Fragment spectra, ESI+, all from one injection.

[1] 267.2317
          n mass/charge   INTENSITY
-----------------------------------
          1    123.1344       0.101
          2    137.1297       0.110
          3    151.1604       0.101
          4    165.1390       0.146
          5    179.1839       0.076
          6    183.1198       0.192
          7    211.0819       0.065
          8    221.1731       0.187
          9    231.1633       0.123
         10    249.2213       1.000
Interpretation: Ion C17H31O2+, likely [M+H]+ of C17H30O2; structure open. (p = 0.74). It comes off at 18.5 min.
Peaks: m/z 249.2213 C17H29O+ (loss of H2O)

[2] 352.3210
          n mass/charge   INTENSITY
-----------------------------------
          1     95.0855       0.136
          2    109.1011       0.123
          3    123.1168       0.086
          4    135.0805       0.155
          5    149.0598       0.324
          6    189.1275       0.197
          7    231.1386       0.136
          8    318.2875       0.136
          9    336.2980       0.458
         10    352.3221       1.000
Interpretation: The ion is C22H42NO2+. This scan alone may not settle the call. It comes off at 18.5 min.

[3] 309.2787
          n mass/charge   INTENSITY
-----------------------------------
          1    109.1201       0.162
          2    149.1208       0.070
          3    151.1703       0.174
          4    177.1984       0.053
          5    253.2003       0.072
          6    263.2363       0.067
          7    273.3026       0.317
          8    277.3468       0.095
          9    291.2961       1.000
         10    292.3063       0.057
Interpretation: The ion is C20H37O2+. This scan alone may not settle the call. Some main peaks are unassigned, so the spectrum may be mixed. It comes off at 18.6 min.

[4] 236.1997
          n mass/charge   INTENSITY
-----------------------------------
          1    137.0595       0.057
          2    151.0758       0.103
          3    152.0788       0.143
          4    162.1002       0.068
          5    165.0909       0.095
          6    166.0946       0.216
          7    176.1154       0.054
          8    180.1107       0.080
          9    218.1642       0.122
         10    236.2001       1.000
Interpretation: No confident formula. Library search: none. It comes off at 18.7 min.

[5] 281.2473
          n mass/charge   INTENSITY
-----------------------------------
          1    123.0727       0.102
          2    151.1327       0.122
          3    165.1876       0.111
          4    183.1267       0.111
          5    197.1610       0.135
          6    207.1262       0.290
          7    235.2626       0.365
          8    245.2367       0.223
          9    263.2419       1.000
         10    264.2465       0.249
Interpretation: Best ion formula, uncertain: C18H33O2+. Some main peaks are unassigned, so the spectrum may be mixed. It comes off at 19.0 min.

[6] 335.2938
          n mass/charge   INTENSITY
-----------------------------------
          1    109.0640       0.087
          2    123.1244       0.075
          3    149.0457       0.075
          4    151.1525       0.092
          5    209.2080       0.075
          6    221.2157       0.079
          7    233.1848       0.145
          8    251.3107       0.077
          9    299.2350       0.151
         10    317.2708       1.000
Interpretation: The ion is C22H39O2+. This scan alone may not settle the call. Some main peaks are unassigned, so the spectrum may be mixed. It comes off at 19.1 min.

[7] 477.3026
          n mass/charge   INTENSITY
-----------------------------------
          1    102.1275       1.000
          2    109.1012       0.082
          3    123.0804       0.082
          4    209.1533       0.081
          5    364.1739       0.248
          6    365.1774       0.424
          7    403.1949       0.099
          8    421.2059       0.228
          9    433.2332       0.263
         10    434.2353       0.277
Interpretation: By mass alone: 123.0804 C8H11O+, 109.1012 C8H13+, 102.1275 C6H16N+. No confident formula. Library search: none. It comes off at 19.5 min.

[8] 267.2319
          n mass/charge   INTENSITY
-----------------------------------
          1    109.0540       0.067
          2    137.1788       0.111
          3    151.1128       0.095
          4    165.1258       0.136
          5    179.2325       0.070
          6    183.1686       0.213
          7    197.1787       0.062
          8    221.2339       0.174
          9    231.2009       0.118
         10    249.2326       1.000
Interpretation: The ion is C17H31O2+. This scan alone may not settle the call. Some main peaks are unassigned, so the spectrum may be mixed. It comes off at 19.7 min.

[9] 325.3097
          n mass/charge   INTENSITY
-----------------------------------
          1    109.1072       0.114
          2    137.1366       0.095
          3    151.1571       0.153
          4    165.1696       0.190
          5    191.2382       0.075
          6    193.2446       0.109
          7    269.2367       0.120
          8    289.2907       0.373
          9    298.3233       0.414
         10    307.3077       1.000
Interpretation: The ion is C21H41O2+. This scan alone may not settle the call. Some main peaks are unassigned, so the spectrum may be mixed. It comes off at 19.7 min.

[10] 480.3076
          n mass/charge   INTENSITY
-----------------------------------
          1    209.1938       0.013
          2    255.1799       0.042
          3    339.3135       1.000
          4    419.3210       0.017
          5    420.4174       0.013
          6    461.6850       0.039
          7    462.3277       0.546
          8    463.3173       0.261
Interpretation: Ion C23H47NO7P+, likely [M+H]+ of C23H46NO7P; structure open. This scan alone may not settle the call. (p = 0.93). It comes off at 19.8 min.

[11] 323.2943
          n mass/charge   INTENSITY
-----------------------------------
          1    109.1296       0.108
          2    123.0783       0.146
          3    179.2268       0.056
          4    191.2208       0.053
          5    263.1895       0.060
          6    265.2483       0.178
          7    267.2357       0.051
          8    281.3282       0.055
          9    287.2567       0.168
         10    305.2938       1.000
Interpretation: The ion is C21H39O2+. This scan alone may not settle the call. Some main peaks are unassigned, so the spectrum may be mixed. It comes off at 19.8 min.

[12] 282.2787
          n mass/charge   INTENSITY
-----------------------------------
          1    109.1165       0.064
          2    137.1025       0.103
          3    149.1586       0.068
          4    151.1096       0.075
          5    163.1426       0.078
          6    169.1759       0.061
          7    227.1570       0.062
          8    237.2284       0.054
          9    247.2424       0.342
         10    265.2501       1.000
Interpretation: Best ion formula, uncertain: C18H36NO+. It comes off at 19.8 min.

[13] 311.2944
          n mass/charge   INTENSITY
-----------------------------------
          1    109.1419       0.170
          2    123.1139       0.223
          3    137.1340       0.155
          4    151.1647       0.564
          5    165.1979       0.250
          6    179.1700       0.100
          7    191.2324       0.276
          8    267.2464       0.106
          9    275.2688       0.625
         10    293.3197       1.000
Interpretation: The ion is C20H39O2+. This scan alone may not settle the call. Some main peaks are unassigned, so the spectrum may be mixed. It comes off at 20.0 min.

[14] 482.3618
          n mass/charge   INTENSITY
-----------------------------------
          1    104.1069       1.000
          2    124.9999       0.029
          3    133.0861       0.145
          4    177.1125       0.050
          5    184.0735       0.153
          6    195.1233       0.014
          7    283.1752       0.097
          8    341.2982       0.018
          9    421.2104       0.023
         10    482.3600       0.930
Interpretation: A weak lead: LPC O-16:0, C24H52NO6P, [M+H]+. (p = 0.66). It comes off at 20.3 min.
Peaks: m/z 104.1069 C5H14NO+; m/z 184.0735 C5H15NO4P+; m/z 482.3600 C24H53NO6P+ precursor

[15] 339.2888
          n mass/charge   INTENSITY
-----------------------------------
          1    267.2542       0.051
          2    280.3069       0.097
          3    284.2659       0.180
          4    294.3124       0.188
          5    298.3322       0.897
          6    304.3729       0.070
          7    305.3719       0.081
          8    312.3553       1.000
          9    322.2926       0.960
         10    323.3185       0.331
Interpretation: The ion is C21H39O3+. This scan alone may not settle the call. Some main peaks are unassigned, so the spectrum may be mixed. It comes off at 20.5 min.

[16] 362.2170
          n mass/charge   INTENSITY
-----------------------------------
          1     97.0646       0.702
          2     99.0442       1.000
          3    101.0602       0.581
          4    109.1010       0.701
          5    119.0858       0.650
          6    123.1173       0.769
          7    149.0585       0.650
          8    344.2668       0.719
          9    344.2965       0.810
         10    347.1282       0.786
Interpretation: Best ion formula, uncertain: C17H32NO7+. (p = 0.61). It comes off at 20.5 min.
Possible structures for C17H28O7 [M+NH4]+ (probability): Monic acid A, CC(=CC(=O)O)CC1OCC(CC2OC2C(C)C(C)O)C(O)C1O 13%; not listed 87%
Peaks: m/z 97.0646 C6H9O+; m/z 99.0442 C5H7O2+; m/z 101.0602 C5H9O2+; m/z 109.1010 C8H13+; m/z 119.0858 C9H11+; m/z 123.1173 C9H15+

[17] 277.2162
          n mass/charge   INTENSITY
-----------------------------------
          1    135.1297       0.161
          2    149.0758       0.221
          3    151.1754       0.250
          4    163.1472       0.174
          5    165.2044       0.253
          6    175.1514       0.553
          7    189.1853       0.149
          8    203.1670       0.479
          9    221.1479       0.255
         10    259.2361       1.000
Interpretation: The ion is C18H29O2+. This scan alone may not settle the call. Some main peaks are unassigned, so the spectrum may be mixed. It comes off at 20.6 min.

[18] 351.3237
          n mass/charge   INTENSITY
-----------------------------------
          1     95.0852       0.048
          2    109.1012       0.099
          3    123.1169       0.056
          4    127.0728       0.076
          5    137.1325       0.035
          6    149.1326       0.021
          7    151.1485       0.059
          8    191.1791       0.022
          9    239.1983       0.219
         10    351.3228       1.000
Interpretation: By mass alone: 151.1485 C11H19+, 149.1326 C11H17+, 137.1325 C10H17+, 123.1169 C9H15+, 109.1012 C8H13+, 95.0852 C7H11+. Formula candidates: C21H44NaO2+, score 0.17. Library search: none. It comes off at 20.6 min.

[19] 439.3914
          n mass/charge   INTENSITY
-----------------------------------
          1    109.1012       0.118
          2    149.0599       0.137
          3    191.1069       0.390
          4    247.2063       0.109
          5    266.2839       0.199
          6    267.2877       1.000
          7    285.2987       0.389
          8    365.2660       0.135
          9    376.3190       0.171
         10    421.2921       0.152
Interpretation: By mass alone: 109.1012 C8H13+. No confident formula. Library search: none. It comes off at 20.8 min.

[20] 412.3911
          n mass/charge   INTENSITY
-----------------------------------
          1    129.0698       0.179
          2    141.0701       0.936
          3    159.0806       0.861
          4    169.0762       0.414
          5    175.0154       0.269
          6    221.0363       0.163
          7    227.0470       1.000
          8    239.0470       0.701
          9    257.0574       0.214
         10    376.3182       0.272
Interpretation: By mass alone: 141.0701 C11H9+, 129.0698 C10H9+. No confident formula. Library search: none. It comes off at 21.0 min.

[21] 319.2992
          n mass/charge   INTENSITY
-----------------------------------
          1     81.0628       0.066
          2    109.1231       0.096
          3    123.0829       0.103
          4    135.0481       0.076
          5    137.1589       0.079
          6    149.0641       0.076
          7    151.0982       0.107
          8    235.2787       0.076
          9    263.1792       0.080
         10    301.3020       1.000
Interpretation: The ion is C22H39O+. This scan alone may not settle the call. Some main peaks are unassigned, so the spectrum may be mixed. It comes off at 21.0 min.

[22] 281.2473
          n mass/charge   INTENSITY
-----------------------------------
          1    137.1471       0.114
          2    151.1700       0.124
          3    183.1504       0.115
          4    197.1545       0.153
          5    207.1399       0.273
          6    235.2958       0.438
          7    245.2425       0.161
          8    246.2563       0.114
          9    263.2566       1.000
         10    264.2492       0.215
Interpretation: Best ion formula, uncertain: C18H33O2+. Some main peaks are unassigned, so the spectrum may be mixed. It comes off at 21.0 min.

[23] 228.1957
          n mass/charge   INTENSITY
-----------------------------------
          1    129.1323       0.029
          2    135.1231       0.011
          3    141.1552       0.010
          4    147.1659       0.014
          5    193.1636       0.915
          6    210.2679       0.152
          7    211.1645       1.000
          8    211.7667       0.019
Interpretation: The ion is C13H26NO2+. This scan alone may not settle the call. Some main peaks are unassigned, so the spectrum may be mixed. It comes off at 21.1 min.

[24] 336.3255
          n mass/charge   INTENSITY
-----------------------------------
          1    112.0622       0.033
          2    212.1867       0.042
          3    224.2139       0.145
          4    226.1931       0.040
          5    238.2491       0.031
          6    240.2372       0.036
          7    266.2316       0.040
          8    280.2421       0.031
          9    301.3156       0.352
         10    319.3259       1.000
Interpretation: The ion is C22H42NO+. This scan alone may not settle the call. It comes off at 21.1 min.

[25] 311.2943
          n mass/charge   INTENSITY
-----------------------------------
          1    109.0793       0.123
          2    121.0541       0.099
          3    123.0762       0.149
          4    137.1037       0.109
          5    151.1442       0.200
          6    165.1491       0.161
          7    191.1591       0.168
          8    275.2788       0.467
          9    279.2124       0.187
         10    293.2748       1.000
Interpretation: Best ion formula, uncertain: C20H39O2+. This scan alone may not settle the call. Some main peaks are unassigned, so the spectrum may be mixed. It comes off at 21.2 min.

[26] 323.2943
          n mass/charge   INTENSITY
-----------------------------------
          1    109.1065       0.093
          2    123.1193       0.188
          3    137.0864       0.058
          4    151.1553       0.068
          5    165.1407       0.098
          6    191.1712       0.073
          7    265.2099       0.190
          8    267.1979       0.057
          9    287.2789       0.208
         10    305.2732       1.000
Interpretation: The ion is C21H39O2+. This scan alone may not settle the call. Some main peaks are unassigned, so the spectrum may be mixed. It comes off at 21.5 min.

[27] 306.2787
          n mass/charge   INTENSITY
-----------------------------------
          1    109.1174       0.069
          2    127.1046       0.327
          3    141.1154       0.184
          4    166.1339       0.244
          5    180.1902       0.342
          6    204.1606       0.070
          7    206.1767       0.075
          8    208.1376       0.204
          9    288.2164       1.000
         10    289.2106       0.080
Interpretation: The ion is C20H36NO+. This scan alone may not settle the call. Some main peaks are unassigned, so the spectrum may be mixed. It comes off at 21.6 min.

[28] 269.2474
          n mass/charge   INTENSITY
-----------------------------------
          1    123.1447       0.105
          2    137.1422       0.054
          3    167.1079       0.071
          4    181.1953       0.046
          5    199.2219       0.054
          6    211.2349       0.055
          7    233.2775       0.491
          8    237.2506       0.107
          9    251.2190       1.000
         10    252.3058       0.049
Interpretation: Best ion formula, uncertain: C17H33O2+. Some main peaks are unassigned, so the spectrum may be mixed. It comes off at 21.8 min.

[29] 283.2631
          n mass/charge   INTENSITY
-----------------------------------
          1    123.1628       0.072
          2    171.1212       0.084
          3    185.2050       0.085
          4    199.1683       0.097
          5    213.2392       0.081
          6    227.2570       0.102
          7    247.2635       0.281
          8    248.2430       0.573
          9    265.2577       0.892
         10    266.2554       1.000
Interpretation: Ion C18H35O2+, likely [M+H]+ of C18H34O2; structure open. Some main peaks are unassigned, so the spectrum may be mixed. It comes off at 21.8 min.

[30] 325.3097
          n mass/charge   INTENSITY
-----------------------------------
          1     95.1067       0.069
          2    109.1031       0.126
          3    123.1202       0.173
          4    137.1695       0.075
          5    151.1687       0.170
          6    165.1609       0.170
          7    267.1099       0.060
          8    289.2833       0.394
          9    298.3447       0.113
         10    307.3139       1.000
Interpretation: The ion is C21H41O2+. This scan alone may not settle the call. Some main peaks are unassigned, so the spectrum may be mixed. It comes off at 21.9 min.

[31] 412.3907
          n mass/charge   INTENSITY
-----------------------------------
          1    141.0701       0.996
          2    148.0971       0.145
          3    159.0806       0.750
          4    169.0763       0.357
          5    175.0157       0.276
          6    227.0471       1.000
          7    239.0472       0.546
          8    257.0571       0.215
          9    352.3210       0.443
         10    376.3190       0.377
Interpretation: By mass alone: 148.0971 C6H14NO3+, 141.0701 C11H9+. No confident formula. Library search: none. It comes off at 21.9 min.

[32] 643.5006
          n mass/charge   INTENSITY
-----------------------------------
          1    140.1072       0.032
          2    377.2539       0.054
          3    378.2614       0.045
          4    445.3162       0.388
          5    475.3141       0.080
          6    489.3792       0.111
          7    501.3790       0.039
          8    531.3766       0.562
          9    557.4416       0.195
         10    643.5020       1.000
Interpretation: By mass alone: 140.1072 C8H14NO+. Formula candidates: C34H67N4O7+, score 0.16. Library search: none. It comes off at 22.0 min.

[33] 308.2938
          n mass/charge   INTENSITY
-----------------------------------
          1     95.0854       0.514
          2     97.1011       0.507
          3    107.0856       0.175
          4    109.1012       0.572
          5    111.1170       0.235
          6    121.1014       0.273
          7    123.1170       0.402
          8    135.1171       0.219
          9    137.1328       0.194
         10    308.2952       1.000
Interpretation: Formula candidates: C20H38NO+, score 0.64. Top candidate: [M+H]+ of C20H37NO. If C20H38NO+: fragment formulas: 137.1328 C10H17+, 135.1171 C10H15+, 123.1170 C9H15+, 121.1014 C9H13+, 111.1170 C8H15+, 109.1012 C8H13+, 107.0856 C8H11+, 97.1011 C7H13+, 95.0854 C7H11+. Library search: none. It comes off at 22.1 min.

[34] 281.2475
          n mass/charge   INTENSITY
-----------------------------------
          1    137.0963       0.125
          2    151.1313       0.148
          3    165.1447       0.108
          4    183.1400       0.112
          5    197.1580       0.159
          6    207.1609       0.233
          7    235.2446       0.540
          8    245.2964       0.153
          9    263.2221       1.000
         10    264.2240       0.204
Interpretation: The ion is C18H33O2+. This scan alone may not settle the call. Some main peaks are unassigned, so the spectrum may be mixed. It comes off at 22.2 min.

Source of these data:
Organism or sample type: Homo sapiens
Instrument: LTQ Orbitrap Velos
Run details: time: 0 h; method: lipidomics, positive mode, HSS T3 column, LTQ Orbitrap Velos; extract: MPLEx chloroform phase (lipids); treatment: mock infection; material: primary human microvascular endothelial cells
Data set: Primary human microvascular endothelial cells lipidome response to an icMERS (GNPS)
